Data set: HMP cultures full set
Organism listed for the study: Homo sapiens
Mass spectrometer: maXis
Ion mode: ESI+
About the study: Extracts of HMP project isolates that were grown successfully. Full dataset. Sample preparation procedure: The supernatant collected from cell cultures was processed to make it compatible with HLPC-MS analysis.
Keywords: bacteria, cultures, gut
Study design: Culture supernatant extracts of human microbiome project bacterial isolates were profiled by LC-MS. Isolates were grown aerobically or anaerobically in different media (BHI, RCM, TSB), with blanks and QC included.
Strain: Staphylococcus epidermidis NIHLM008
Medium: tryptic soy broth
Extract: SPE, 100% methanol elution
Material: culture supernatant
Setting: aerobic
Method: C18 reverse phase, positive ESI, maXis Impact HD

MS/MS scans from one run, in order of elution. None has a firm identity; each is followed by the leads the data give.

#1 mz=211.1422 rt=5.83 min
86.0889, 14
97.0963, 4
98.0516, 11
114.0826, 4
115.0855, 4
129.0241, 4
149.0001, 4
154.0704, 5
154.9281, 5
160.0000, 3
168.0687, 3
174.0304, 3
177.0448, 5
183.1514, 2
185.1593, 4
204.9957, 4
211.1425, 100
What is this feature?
Composition C11H19N2O2+; not identified further. A better scan would help confirm this.

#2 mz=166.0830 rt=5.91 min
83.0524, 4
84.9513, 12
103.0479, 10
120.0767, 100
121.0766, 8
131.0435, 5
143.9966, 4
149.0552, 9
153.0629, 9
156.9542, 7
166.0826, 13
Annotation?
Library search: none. Tentative formulas, best first: C4H12N3O4+ (score 0.51, explains 44%). Top candidate: [M+H]+ of C4H11N3O4. Under C4H12N3O4+: fragment formulas: 149.0552 C4H9N2O4+, 131.0435 C4H7N2O3+, 120.0767 C3H10N3O2+. Precursor loses CH2O2 to 120.0767.

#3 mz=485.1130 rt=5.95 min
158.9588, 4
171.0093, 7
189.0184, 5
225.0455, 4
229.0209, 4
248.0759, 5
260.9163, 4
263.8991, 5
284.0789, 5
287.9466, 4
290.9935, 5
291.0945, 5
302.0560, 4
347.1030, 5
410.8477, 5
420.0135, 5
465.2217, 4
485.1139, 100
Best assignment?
Tentative composition C23H21F3N2NaO3S+. This ion alone may not settle the call.

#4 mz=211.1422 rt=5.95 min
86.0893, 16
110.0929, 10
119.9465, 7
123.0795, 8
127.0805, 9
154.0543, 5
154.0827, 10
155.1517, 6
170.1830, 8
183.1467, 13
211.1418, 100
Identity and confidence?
Tentative composition C11H19N2O2+. A better scan would help confirm this.

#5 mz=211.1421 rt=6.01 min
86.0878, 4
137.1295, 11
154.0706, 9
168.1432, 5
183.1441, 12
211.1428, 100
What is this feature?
Composition C11H19N2O2+; not identified further. A better scan would help confirm this.

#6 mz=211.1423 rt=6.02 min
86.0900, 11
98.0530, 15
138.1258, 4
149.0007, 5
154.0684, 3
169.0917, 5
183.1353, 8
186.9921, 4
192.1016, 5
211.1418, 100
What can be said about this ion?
Tentative composition C11H19N2O2+. A better scan would help confirm this.

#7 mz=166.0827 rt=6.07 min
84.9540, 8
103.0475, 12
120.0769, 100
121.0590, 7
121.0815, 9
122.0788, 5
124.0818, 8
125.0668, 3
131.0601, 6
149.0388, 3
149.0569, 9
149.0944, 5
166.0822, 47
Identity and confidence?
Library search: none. Tentative formulas, best first: C4H12N3O4+ (score 0.26, explains 26%). Precursor loses CH2O2 to 120.0769.

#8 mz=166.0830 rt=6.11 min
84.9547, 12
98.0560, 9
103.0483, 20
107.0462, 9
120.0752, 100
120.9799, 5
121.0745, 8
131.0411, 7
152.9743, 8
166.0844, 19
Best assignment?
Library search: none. Tentative formulas, best first: C4H12N3O4+ (score 0.15, explains 29%).

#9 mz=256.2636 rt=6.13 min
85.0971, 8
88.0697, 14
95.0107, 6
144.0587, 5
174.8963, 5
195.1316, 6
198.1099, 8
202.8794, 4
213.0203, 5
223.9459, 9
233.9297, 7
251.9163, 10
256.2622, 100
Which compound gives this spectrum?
Tentative composition C16H34NO+. A better scan would help confirm this.

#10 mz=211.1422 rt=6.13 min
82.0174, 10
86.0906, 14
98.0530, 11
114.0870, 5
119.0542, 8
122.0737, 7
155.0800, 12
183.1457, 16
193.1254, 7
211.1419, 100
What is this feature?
Tentative composition C11H19N2O2+. A better scan would help confirm this.

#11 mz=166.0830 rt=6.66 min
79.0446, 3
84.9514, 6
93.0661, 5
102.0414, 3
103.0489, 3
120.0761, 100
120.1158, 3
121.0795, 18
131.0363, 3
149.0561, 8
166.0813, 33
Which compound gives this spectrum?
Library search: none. Tentative formulas, best first: C4H12N3O4+ (score 0.74, explains 61%). Top candidate: [M+H]+ of C4H11N3O4. Under C4H12N3O4+: assigned ions: 149.0561 C4H9N2O4+, 120.0761 C3H10N3O2+, 93.0661 C2H9N2O2+.

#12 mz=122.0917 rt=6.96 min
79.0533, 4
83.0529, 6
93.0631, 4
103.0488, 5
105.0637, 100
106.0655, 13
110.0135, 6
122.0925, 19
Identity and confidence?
Tentative composition C3H12N3O2+. A better scan would help confirm this.

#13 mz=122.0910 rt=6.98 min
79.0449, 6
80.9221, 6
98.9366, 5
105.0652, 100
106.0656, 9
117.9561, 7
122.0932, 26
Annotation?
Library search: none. No confident formula. Precursor loses NH3 to 105.0652. Fragments with one fitting formula: 105.0652 C3H9N2O2+.

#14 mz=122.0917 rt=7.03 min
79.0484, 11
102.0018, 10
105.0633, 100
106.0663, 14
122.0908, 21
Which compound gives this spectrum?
Tentative composition C3H12N3O2+. A better scan would help confirm this.

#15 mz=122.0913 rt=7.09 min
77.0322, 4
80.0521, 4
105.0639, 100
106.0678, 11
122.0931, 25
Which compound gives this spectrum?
Tentative composition C3H12N3O2+. A better scan would help confirm this.

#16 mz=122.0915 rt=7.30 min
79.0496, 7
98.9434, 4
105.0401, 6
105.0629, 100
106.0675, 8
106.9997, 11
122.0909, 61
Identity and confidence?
Tentative composition C3H12N3O2+. A better scan would help confirm this.

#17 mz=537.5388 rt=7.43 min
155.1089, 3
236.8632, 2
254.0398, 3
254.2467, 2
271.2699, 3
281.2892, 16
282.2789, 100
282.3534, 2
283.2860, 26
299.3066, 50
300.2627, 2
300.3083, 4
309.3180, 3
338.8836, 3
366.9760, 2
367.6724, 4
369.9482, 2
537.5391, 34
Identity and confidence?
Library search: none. Tentative formulas, best first: C34H69N2O2+ (score 0.13, explains 48%).

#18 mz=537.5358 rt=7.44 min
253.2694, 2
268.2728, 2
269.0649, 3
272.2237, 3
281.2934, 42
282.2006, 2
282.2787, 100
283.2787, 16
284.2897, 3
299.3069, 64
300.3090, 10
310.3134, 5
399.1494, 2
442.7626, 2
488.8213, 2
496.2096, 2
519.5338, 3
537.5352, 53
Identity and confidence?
[M+H]+ of C34H68N2O2; a weak lead is N-[2-(hexadecanoylamino)ethyl]hexadecanamide, CCCCCCCCCCCCCCCC(=O)NCCNC(=O)CCCCCCCCCCCCCCC or something close to it.
Fragment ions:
537.5352 C34H69N2O2+ (precursor)
299.3069 C18H39N2O+
282.2787 C18H36NO+
281.2934 C18H37N2+
Structure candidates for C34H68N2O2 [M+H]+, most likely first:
N-[2-(hexadecanoylamino)ethyl]hexadecanamide, CCCCCCCCCCCCCCCC(=O)NCCNC(=O)CCCCCCCCCCCCCCC: 66%
none of these: 34%

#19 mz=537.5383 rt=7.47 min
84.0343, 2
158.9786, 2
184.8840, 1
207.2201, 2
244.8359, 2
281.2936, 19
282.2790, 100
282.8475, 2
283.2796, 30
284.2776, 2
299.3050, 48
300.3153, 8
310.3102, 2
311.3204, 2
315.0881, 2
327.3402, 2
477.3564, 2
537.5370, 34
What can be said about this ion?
Ion C34H69N2O2+, likely [M+H]+ of C34H68N2O2; structure open. A better scan would help confirm this.
Fragment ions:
537.5370 C34H69N2O2+ (precursor)
299.3050 C18H39N2O+
282.2790 C18H36NO+
281.2936 C18H37N2+
Structure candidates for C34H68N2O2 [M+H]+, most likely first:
N-[2-(hexadecanoylamino)ethyl]hexadecanamide, CCCCCCCCCCCCCCCC(=O)NCCNC(=O)CCCCCCCCCCCCCCC: 46%
none of these: 54%

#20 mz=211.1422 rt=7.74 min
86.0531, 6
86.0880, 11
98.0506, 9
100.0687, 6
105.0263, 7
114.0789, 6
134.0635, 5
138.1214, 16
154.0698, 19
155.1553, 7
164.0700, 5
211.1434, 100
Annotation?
Composition C11H19N2O2+; not identified further. A better scan would help confirm this.

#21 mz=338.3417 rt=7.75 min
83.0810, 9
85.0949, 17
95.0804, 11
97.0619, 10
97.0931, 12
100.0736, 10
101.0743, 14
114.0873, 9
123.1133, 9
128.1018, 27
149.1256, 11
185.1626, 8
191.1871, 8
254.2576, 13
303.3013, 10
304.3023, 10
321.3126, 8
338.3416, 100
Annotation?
Tentative composition C22H44NO+.

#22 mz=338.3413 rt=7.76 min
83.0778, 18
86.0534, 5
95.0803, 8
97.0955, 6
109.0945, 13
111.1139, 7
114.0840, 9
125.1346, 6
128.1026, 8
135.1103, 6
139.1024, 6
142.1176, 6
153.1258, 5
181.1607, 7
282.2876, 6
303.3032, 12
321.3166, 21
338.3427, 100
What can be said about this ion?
Ion C22H44NO+, likely [M+H]+ of C22H43NO; structure open.

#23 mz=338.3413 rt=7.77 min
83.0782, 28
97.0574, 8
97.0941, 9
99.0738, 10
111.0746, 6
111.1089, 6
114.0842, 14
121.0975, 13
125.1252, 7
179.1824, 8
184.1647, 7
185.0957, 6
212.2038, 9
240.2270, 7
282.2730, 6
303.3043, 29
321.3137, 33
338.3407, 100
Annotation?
Tentative composition C22H44NO+.

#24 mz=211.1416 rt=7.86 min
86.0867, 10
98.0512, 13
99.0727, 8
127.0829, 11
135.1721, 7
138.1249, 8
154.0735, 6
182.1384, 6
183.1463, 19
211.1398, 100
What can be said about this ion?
Tentative composition C9H20N2NaO2+.

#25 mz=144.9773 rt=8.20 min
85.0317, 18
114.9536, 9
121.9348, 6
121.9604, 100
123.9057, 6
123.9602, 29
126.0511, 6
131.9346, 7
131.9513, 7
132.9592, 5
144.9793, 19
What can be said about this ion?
Likely inorganic or metal-containing ion. A better scan would help confirm this.
